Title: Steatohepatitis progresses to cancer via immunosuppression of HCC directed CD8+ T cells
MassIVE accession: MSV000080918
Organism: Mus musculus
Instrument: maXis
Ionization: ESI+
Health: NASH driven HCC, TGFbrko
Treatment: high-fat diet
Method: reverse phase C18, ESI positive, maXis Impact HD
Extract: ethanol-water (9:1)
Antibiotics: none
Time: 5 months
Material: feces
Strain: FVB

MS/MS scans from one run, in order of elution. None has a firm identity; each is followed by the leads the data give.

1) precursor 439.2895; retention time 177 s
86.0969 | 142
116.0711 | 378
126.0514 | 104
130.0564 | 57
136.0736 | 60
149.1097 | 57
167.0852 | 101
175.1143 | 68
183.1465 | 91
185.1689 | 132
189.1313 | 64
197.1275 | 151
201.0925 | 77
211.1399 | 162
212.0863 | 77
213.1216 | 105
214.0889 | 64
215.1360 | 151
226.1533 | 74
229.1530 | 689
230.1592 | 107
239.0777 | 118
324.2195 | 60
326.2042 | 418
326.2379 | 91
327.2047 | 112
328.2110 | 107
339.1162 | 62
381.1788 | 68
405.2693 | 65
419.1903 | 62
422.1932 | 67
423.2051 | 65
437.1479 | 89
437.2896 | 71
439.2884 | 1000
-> Likely formula C22H38N4O5 ([M+H]+, ion C22H39N4O5+). Likely class: Polypeptides. This scan alone may not settle the call.
Annotated peaks: 439.2884 = C22H39N4O5+ (precursor); 239.0777 = C9H11N4O4+; 229.1530 = C11H21N2O3+; 226.1533 = C11H20N3O2+; 213.1216 = C10H17N2O3+; 211.1399 = C6H19N4O4+; 197.1275 = C10H17N2O2+; 167.0852 = C13H11+; 116.0711 = C5H10NO2+; 86.0969 = C5H12N+
Possible structures for C22H38N4O5 [M+H]+ (probability): CCC(C)C(N)C(=O)N1CCCC1C(=O)NC(CC(C)C)C(=O)N1CCCC1C(=O)O (in silico), p=6%; CC(C)CC(N)C(=O)N1CCCC1C(=O)NC(CC(C)C)C(=O)N1CCCC1C(=O)O (in silico), p=5%; CCC(C)C(NC(=O)C1CCCN1C(=O)C(N)CC(C)C)C(=O)N1CCCC1C(=O)O (in silico), p=3%; other, p=86%

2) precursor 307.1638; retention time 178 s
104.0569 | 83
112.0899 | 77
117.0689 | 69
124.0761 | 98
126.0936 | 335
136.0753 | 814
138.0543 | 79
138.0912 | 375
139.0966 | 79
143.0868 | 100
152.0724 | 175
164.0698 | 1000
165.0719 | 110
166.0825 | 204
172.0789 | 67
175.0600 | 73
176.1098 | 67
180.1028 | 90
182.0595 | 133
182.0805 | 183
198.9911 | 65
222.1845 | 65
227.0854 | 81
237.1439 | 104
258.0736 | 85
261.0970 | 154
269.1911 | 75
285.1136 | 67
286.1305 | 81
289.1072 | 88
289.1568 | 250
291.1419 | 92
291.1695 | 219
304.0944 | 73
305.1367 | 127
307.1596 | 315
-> Tentative composition C16H23N2O4+. This scan alone may not settle the call.
Annotated peaks: 182.0805 = C9H12NO3+; 164.0698 = C9H10NO2+; 138.0912 = C8H12NO+; 138.0543 = C7H8NO2+; 136.0753 = C8H10NO+; 124.0761 = C7H10NO+; 117.0689 = C9H9+

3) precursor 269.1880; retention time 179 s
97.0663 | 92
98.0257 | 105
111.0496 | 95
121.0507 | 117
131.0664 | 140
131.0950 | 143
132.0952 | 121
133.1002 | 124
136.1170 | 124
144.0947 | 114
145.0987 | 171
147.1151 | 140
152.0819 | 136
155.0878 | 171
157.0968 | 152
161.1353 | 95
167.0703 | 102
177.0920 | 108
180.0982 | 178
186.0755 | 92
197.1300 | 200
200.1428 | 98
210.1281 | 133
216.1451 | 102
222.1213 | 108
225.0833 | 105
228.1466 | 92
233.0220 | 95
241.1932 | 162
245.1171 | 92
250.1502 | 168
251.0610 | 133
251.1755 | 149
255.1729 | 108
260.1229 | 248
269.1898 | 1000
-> Tentative composition C19H25O+. This scan alone may not settle the call. Some main peaks are unassigned, so the spectrum may be mixed.

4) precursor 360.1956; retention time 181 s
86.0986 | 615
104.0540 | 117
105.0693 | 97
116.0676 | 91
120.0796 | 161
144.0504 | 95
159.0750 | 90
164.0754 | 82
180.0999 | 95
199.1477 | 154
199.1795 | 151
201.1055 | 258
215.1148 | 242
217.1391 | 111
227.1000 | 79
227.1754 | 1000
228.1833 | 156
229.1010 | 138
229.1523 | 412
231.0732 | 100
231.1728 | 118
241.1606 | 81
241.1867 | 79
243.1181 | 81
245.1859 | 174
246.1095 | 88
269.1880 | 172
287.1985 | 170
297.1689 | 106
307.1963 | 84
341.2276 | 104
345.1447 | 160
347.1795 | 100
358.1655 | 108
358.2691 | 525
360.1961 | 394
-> Tentative composition C16H30N3O4S+. This scan alone may not settle the call.

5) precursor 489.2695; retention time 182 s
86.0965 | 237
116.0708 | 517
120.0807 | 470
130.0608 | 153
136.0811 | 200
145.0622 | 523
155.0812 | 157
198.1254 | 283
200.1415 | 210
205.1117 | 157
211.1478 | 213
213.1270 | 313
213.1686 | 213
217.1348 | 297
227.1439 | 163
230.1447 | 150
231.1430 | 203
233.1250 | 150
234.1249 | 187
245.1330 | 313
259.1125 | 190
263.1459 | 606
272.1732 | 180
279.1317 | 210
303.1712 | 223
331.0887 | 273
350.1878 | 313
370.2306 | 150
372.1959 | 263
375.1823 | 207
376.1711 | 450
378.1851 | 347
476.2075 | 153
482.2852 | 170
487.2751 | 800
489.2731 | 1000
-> Tentative composition C25H37N4O6+. This spectrum alone may not be enough to confirm it.
Annotated peaks: 489.2731 = C25H37N4O6+ (precursor); 376.1711 = C18H24N4O5+•; 372.1959 = C23H24N4O+•; 370.2306 = C18H32N3O5+; 350.1878 = C23H26O3+•; 303.1712 = C17H23N2O3+; 279.1317 = C14H19N2O4+; 259.1125 = C19H15O+; 245.1330 = C19H17+; 234.1249 = C14H18O3+•; 233.1250 = C8H17N4O4+; 227.1439 = C16H19O+; 213.1270 = C15H17O+; 211.1478 = C16H19+; 155.0812 = C7H11N2O2+; 145.0622 = C8H7N3+•; 130.0608 = C4H8N3O2+; 120.0807 = C8H10N+; 116.0708 = C5H10NO2+; 86.0965 = C5H12N+

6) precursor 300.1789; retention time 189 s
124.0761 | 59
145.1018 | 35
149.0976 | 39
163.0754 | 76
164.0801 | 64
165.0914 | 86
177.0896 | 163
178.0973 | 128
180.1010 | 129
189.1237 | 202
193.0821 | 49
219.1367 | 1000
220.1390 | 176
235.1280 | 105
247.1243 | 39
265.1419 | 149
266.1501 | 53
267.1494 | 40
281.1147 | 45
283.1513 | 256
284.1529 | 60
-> Tentative composition C15H26NO5+. This scan alone may not settle the call.
Annotated peaks: 265.1419 = C15H21O4+ (H2O + NH3 lost); 219.1367 = C14H19O2+ (CH7NO3 lost); 180.1010 = C10H14NO2+; 165.0914 = C10H13O2+; 163.0754 = C10H11O2+; 124.0761 = C7H10NO+

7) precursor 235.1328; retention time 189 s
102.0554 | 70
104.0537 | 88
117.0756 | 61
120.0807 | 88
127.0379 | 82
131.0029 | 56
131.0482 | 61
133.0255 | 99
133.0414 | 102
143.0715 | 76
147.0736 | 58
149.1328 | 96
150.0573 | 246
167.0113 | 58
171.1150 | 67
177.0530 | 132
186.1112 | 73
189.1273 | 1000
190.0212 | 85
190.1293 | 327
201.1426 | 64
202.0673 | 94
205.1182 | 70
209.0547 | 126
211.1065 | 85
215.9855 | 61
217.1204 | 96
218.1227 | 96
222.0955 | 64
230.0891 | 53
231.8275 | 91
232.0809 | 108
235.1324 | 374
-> The ion is C14H19O3+.

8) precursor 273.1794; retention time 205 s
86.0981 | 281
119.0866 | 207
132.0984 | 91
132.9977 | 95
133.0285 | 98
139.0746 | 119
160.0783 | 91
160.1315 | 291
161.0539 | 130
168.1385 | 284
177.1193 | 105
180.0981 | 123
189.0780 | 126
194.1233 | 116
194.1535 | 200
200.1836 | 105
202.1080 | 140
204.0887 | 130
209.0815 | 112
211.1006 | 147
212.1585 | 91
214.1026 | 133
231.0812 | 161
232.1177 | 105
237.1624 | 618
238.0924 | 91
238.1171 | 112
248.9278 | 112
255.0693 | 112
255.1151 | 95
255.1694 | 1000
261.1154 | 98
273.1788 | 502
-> Tentative composition C13H25N2O4+. Some main peaks are unassigned, so the spectrum may be mixed.

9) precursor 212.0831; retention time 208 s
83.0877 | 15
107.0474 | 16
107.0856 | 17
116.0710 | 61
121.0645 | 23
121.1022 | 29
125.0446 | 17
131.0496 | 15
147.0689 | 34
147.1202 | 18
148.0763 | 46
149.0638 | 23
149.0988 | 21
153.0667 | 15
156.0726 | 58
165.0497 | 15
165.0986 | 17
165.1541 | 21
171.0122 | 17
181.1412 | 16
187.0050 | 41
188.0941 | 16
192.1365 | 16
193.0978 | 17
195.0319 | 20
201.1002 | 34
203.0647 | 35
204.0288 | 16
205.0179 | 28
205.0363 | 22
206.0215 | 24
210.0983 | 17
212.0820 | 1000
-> Small ions: 107.0856 C8H11+.

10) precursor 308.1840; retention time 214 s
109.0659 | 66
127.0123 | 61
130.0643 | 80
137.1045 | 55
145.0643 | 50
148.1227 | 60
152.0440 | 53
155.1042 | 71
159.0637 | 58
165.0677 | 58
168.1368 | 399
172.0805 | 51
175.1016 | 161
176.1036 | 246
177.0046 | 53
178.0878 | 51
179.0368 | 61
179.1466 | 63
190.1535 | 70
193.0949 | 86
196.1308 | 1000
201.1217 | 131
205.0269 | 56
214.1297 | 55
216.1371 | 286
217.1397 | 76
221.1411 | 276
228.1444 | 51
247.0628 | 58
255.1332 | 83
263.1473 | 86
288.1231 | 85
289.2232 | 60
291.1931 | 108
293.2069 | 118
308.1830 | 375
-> Tentative composition C17H26NO4+.

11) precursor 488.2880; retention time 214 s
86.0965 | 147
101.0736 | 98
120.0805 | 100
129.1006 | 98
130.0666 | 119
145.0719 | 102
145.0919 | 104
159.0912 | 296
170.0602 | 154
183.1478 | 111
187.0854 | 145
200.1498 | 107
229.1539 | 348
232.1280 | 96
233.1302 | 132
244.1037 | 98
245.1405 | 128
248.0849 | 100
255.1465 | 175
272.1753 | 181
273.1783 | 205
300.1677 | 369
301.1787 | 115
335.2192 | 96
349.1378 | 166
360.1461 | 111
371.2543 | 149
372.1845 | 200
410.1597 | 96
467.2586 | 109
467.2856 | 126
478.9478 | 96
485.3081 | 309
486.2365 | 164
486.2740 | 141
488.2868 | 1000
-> Tentative composition C25H38N5O5+. This scan alone may not settle the call.
Annotated peaks: 488.2868 = C25H38N5O5+ (precursor); 372.1845 = C24H24N2O2+•; 371.2543 = C19H35N2O5+; 349.1378 = C15H19N5O5+•; 301.1787 = C19H25O3+; 272.1753 = C16H22N3O+; 244.1037 = C8H14N5O4+; 232.1280 = C9H18N3O4+; 229.1539 = C11H21N2O3+; 200.1498 = C8H18N5O+; 187.0854 = C11H11N2O+; 170.0602 = C11H8NO+; 159.0912 = C10H11N2+; 145.0719 = C4H9N4O2+; 120.0805 = C8H10N+; 86.0965 = C5H12N+

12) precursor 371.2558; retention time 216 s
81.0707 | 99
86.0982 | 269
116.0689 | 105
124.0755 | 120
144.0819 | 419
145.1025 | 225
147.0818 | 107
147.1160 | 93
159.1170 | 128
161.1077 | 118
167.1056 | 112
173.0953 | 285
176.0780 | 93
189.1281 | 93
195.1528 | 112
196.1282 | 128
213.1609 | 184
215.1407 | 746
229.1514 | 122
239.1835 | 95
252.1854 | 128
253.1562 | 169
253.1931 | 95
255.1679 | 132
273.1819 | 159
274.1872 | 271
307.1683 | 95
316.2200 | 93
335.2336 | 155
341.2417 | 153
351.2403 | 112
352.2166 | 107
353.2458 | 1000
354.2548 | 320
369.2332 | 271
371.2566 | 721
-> Precursor loses H2O to 353.2458, 2 H2O to 335.2336. Small ions: 159.1170 C12H15+, 147.1160 C11H15+, 81.0707 C6H9+.

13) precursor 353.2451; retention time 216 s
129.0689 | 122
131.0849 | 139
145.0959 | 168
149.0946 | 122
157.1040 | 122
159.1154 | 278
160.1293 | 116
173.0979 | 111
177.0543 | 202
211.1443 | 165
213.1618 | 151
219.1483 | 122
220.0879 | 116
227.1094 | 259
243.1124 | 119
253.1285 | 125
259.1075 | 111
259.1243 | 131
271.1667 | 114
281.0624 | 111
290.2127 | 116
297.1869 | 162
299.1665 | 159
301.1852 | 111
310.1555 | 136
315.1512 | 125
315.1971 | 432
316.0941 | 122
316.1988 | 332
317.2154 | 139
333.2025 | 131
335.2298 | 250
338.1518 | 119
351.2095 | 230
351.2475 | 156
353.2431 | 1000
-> Tentative composition C19H33N2O4+. This scan alone may not settle the call. Some main peaks are unassigned, so the spectrum may be mixed.

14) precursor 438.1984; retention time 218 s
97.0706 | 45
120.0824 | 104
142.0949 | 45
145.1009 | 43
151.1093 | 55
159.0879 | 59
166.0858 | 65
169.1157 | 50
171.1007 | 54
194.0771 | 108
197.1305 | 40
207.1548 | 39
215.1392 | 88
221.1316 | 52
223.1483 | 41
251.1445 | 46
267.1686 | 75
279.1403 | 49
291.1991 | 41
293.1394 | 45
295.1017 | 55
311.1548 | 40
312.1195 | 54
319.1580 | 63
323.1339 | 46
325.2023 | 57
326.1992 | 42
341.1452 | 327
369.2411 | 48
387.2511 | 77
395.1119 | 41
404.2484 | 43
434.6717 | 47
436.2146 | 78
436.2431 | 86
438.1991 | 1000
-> Likely formula C22H29N3O5 ([M+Na]+, ion C22H29N3NaO5+). This ion alone may not settle the call.
Annotated peaks: 438.1991 = C22H29N3NaO5+ (precursor); 341.1452 = C17H22N2NaO4+ (C5H7NO lost); 326.1992 = C20H26N2O2+•; 323.1339 = C17H20N2NaO3+; 319.1580 = C21H21NO2+•; 312.1195 = C16H19NNaO4+; 293.1394 = C16H21O5+; 291.1991 = C21H25N+•; 223.1483 = C17H19+; 221.1316 = C17H17+; 194.0771 = C5H12N3O5+; 171.1007 = C9H15O3+; 166.0858 = C9H12NO2+; 159.0879 = C8H12N2Na+; 151.1093 = C8H16NaO+; 145.1009 = C11H13+; 142.0949 = C4H13N3NaO+

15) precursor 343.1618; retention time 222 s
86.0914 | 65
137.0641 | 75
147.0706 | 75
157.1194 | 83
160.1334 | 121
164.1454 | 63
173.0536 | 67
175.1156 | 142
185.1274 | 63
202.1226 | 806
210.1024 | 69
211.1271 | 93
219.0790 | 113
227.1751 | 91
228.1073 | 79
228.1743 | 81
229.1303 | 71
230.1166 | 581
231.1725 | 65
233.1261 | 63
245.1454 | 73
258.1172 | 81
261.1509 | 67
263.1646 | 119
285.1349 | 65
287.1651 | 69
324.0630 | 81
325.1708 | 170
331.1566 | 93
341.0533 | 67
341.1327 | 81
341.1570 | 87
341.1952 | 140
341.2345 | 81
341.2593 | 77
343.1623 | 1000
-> Likely formula C17H24N2O4 ([M+Na]+, ion C17H24N2NaO4+). This ion alone may not settle the call.
Annotated peaks: 343.1623 = C17H24N2NaO4+ (precursor); 263.1646 = C16H23O3+ (CHN2NaO lost); 233.1261 = C11H18N2NaO2+; 230.1166 = C14H16NO2+; 229.1303 = C12H18N2NaO+; 228.1743 = C16H22N+; 202.1226 = C13H16NO+; 185.1274 = C9H17N2O2+; 173.0536 = C4H10N2NaO4+; 160.1334 = C8H18NO2+

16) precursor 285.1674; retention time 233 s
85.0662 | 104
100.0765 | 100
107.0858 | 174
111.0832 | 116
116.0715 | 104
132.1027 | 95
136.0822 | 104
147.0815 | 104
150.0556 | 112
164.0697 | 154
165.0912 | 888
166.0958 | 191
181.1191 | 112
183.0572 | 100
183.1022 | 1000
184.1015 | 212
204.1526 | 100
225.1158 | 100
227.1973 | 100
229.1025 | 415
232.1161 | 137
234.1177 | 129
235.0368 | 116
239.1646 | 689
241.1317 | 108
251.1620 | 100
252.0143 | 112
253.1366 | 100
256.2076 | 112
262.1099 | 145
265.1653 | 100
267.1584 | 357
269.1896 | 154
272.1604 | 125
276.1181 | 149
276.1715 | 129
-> Precursor loses H2O to 267.1584. Small ions: 107.0858 C8H11+, 100.0765 C5H10NO+.
